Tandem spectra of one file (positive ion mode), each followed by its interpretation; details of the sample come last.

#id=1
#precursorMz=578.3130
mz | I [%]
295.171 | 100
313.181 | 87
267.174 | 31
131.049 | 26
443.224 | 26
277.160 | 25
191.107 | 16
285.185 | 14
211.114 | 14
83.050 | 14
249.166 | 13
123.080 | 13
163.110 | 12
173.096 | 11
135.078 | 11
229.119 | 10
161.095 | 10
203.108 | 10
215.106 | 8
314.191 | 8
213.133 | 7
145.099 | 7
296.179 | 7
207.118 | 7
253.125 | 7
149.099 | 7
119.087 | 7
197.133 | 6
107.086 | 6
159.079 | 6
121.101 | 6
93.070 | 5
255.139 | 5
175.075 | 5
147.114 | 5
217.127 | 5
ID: Low-mass fragments fit 107.086 C8H11+, 93.070 C7H9+. tR 9.7 min.

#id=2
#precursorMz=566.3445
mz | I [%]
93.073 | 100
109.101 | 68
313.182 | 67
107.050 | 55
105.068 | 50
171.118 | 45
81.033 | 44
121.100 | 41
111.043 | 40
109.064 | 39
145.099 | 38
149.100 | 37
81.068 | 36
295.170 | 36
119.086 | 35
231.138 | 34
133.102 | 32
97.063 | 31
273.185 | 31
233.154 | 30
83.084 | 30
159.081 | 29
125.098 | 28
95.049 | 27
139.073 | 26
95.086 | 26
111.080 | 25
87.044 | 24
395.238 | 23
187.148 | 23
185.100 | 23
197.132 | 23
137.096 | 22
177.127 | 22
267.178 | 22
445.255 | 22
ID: Low-mass fragments fit 137.096 C9H13O+, 111.080 C7H11O+, 109.101 C8H13+, 95.086 C7H11+, 87.044 C4H7O2+, 81.033 C5H5O+. tR 9.5 min.

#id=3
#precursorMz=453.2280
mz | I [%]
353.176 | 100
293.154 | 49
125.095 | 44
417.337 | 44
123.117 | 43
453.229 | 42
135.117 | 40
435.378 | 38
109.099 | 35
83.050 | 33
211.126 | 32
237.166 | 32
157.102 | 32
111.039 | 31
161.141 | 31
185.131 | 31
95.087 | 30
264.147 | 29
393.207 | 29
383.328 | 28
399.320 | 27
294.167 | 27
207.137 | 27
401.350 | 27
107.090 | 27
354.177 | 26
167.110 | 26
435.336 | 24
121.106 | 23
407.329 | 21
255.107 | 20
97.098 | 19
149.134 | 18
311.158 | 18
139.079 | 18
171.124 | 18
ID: Tentative composition C27H33O6+. tR 9.9 min.

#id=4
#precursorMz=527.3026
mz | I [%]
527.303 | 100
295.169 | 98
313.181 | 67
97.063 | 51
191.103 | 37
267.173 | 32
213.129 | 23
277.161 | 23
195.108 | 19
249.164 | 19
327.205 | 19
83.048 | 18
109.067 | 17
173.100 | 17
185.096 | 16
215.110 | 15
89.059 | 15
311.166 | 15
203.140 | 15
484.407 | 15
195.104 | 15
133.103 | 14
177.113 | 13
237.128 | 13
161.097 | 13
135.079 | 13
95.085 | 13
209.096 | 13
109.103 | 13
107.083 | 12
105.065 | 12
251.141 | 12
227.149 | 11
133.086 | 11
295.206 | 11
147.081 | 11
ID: Low-mass fragments fit 105.065 C3H9N2O2+, 95.085 C7H11+, 89.059 C4H9O2+. Commonly read as 89.059 (polyethylene glycol unit), though other structures fit. tR 9.6 min.

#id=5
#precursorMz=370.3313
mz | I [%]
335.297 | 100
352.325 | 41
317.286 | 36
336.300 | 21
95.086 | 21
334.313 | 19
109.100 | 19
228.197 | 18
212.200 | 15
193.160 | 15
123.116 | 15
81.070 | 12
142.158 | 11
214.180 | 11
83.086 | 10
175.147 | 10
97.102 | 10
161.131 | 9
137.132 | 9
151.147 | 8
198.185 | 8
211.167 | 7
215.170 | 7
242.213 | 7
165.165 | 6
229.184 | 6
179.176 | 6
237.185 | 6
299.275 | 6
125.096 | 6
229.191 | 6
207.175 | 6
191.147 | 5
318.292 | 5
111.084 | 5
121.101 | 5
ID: Tentative composition C22H44NO3+. This ion alone may not settle the call. tR 9.4 min.

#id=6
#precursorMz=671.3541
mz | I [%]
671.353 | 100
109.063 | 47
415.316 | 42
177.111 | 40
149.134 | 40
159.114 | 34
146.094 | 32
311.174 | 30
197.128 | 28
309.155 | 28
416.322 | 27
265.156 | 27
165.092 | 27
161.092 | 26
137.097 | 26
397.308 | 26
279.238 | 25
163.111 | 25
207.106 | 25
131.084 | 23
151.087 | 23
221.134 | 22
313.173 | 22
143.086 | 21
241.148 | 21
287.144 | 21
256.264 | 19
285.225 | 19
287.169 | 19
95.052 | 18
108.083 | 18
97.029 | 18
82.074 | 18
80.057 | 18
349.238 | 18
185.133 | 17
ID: Tentative composition C36H51N2O10+. This ion alone may not settle the call. tR 9.8 min.

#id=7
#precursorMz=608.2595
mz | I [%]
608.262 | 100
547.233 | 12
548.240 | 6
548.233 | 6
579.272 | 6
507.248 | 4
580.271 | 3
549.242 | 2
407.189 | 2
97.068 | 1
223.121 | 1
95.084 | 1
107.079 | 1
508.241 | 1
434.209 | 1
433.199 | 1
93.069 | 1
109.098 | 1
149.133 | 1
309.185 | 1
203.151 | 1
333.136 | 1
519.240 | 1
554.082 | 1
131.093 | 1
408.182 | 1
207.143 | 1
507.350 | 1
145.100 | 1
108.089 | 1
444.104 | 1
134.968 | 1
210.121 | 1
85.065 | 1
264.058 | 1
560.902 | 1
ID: Low-mass fragments fit 149.133 C11H17+, 145.100 C11H13+, 93.069 C7H9+, 85.065 C5H9O+. tR 9.5 min.

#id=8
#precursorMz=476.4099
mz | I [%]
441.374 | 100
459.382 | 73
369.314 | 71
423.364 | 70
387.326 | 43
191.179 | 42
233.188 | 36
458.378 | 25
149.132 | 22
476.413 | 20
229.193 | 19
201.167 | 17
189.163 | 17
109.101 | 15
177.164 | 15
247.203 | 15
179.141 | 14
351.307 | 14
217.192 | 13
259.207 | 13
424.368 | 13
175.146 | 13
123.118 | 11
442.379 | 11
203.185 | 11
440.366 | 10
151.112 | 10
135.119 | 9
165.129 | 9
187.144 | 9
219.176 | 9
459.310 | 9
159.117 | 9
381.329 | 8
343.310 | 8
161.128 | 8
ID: Ion formula C30H54NO3+; adduct and structure open. This scan alone may not settle the call. tR 9.6 min.

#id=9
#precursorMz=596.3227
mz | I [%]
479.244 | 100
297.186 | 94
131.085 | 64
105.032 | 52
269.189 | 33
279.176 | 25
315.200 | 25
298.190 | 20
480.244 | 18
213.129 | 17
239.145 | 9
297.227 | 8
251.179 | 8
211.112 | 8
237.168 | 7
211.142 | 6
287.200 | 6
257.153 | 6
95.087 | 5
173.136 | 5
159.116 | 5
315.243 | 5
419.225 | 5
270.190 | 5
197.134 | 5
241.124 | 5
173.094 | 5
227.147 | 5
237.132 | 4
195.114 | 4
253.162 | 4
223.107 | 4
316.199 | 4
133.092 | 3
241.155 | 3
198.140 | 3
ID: Tentative composition C34H46NO8+. This ion alone may not settle the call. tR 9.5 min.
Fragment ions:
  287.200 C19H27O2+
  269.189 C19H25O+
  257.153 C17H21O2+
  251.179 C19H23+
  237.168 C11H25O5+
  237.132 C10H21O6+
  211.112 C15H15O+
  159.116 C12H15+
  131.085 C10H11+
  105.032 C7H5O+

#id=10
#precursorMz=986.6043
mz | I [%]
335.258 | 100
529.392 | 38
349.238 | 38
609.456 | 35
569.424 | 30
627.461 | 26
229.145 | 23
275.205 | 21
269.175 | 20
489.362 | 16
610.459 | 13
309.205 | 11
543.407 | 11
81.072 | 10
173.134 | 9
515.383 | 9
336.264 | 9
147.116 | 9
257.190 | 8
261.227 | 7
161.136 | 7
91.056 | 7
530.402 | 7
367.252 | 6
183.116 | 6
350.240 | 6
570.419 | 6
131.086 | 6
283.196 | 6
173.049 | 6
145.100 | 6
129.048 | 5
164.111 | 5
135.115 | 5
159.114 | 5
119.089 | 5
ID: Tentative composition C51H88NO17+. tR 9.5 min.
Fragment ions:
  627.461 C39H63O6+
  609.456 C32H65O10+
  570.419 C28H60NO10+
  569.424 C29H61O10+
  349.238 C21H33O4+
  335.258 C21H35O3+
  309.205 C18H29O4+
  269.175 C15H25O4+
  257.190 C18H25O+
  229.145 C15H19NO+•
  183.116 C14H15+
  147.116 C11H15+
  145.100 C11H13+
  131.086 C10H11+

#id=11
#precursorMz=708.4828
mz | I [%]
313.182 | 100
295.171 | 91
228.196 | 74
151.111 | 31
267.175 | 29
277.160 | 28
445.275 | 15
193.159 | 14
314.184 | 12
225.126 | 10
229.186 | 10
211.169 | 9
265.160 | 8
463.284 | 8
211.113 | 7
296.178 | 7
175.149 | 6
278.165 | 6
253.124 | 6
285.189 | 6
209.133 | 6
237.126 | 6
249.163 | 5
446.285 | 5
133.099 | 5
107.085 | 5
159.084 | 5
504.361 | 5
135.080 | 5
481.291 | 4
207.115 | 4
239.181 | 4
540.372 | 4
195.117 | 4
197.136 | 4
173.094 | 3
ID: Low-mass fragments fit 151.111 C10H15O+, 107.085 C8H11+. tR 9.4 min.

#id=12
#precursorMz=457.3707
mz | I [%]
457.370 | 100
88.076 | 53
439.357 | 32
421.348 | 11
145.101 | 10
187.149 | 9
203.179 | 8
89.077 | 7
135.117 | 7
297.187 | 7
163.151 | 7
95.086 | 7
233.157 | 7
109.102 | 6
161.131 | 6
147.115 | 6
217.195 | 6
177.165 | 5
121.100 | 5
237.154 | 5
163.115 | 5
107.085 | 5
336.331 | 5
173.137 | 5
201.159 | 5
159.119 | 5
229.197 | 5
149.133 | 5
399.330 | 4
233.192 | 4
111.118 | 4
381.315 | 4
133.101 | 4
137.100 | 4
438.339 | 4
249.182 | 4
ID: Losses from the precursor: H2O to 439.357, 2 H2O to 421.348. Low-mass fragments fit 161.131 C12H17+, 149.133 C11H17+, 145.101 C11H13+, 135.117 C10H15+, 107.085 C8H11+, 88.076 C4H10NO+. tR 9.5 min.

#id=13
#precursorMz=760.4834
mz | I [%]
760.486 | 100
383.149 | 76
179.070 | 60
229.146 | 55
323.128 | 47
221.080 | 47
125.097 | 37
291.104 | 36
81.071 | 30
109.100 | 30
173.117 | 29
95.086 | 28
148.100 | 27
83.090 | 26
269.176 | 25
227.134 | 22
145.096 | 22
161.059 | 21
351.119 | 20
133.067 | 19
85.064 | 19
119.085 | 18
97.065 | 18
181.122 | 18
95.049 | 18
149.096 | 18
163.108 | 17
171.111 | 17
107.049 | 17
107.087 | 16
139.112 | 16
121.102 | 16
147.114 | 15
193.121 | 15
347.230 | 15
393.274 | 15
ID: Tentative composition C39H70NO13+. tR 9.8 min.
Fragment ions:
  760.486 C39H70NO13+ (precursor)
  383.149 C22H23O6+
  323.128 C20H19O4+
  291.104 C22H13N+•
  269.176 C18H23NO+•
  229.146 C15H19NO+•
  221.080 C12H13O4+
  181.122 C11H17O2+
  179.070 C10H11O3+
  173.117 C9H17O3+
  161.059 C10H9O2+
  149.096 C10H13O+
  139.112 C9H15O+
  125.097 C8H13O+
  119.085 C9H11+
  109.100 C8H13+
  107.049 C7H7O+
  97.065 C6H9O+
  95.049 C6H7O+
  85.064 C5H9O+

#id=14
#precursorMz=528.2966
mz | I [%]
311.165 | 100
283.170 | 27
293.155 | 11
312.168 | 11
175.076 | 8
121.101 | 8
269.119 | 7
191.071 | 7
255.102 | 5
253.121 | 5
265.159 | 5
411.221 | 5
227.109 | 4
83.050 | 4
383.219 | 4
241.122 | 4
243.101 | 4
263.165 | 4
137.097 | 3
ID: Ion formula C30H42NO7+; adduct and structure open. tR 9.8 min.

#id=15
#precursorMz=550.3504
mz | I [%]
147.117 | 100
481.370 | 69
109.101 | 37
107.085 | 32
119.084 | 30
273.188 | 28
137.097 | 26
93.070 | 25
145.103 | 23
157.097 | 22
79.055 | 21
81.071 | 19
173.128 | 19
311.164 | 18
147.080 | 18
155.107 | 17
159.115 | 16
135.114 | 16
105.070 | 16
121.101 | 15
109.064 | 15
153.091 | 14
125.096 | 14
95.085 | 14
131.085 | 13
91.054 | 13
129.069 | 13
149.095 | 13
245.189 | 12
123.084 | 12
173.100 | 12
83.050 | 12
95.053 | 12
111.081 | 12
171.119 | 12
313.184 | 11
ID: Low-mass fragments fit 157.097 C7H13N2O2+, 155.107 C9H15O2+, 147.117 C11H15+, 131.085 C10H11+, 125.096 C8H13O+, 109.101 C8H13+, 109.064 C7H9O+, 107.085 C8H11+, 105.070 C8H9+, 95.085 C7H11+, 93.070 C7H9+, 91.054 C7H7+. tR 9.6 min.

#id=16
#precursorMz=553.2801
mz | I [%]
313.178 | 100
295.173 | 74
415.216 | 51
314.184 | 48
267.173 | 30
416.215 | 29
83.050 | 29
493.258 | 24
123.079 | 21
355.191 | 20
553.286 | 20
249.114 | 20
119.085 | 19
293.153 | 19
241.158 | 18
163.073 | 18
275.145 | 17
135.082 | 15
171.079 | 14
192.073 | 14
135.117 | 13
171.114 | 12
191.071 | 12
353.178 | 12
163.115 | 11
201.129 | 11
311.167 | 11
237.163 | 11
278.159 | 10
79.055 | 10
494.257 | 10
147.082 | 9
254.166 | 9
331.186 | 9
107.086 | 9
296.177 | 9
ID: Losses from the precursor: C2H4O2 to 493.258. Low-mass fragments fit 135.117 C10H15+, 119.085 C9H11+, 83.050 C5H7O+, 79.055 C6H7+. tR 9.8 min.

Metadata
Organism: Euphorbia segetalis
Mass spectrometer: Maxis II q-TOF
Preparation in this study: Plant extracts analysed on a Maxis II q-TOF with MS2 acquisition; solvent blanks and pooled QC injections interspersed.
Title: Various plant parts
